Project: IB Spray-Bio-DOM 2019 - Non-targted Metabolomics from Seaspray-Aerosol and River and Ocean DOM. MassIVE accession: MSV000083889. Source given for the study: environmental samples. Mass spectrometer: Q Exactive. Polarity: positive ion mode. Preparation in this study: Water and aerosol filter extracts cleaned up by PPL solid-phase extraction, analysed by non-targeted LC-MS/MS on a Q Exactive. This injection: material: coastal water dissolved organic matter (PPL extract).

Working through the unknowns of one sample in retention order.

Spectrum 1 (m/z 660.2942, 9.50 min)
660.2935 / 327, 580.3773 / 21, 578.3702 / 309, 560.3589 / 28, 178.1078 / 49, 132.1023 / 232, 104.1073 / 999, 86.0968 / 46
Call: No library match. No confident formula. Small ions: 132.1023 C6H14NO2+, 104.1073 C5H14NO+.

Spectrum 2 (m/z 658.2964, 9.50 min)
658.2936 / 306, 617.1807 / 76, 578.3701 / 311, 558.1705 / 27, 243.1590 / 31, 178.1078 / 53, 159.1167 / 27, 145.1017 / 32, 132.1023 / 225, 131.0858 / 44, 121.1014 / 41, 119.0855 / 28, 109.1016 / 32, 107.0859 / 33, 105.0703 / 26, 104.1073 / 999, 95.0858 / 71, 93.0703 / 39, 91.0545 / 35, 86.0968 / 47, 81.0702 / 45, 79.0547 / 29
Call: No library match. No confident formula. Small ions: 132.1023 C6H14NO2+, 104.1073 C5H14NO+, 95.0858 C7H11+.

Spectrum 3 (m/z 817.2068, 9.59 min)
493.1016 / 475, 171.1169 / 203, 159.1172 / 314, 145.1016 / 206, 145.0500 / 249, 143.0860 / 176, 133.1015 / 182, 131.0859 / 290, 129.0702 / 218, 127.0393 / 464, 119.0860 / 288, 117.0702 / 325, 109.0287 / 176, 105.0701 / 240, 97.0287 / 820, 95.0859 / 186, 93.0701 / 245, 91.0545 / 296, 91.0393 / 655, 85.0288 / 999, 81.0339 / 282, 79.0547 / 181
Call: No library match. No confident formula. Precursor loses C12H20O10 to 493.1016. Small ions: 171.1169 C13H15+, 159.1172 C12H15+, 145.1016 C11H13+, 145.0500 C6H9O4+, 143.0860 C11H11+, 131.0859 C10H11+, 129.0702 C10H9+, 127.0393 C6H7O3+, 119.0860 C9H11+, 117.0702 C9H9+, 109.0287 C6H5O2+, 105.0701 C8H9+, 97.0287 C5H5O2+, 95.0859 C7H11+, 93.0701 C7H9+, 91.0545 C7H7+, 91.0393 C3H7O3+, 85.0288 C4H5O2+, 81.0339 C5H5O+, 79.0547 C6H7+.
